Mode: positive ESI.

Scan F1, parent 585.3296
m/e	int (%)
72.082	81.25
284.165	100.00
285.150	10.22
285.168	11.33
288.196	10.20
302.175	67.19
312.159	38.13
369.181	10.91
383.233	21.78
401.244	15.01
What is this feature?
No annotation. Eluted at 37.7 min.

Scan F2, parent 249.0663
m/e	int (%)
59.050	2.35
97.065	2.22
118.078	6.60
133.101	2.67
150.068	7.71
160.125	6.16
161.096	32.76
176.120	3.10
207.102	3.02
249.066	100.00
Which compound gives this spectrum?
Small ions: 133.101 C10H13+, 97.065 C6H9O+. Eluted at 37.7 min.

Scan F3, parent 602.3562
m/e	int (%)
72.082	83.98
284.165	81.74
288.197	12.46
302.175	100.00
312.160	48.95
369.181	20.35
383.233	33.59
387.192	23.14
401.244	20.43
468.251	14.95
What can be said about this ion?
Unassigned. Eluted at 37.7 min.

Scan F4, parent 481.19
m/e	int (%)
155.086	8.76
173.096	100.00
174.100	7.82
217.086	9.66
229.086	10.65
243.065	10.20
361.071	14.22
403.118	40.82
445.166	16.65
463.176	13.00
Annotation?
Small ions: 155.086 C12H11+. Eluted at 37.7 min.

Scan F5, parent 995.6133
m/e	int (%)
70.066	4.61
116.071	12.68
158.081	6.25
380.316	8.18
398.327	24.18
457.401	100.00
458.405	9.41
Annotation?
Small ions: 158.081 C7H12NO3+, 116.071 C5H10NO2+. Eluted at 37.7 min.

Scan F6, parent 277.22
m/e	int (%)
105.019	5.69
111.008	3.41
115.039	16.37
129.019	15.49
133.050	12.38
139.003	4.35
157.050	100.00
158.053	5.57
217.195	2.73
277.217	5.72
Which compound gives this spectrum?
Unassigned. Eluted at 37.7 min.

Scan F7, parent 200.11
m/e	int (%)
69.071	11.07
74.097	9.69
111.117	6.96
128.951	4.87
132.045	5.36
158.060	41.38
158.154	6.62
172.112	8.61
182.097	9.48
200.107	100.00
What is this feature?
Small ions: 111.117 C8H15+. Eluted at 37.8 min.

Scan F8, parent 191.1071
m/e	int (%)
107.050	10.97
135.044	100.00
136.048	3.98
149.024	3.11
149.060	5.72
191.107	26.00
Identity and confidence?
Small ions: 107.050 C7H7O+. Eluted at 37.8 min.

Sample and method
Source: Aspergillus terreus
MS platform: Q Exactive
Dataset: FAC-MS A terreus
Accession: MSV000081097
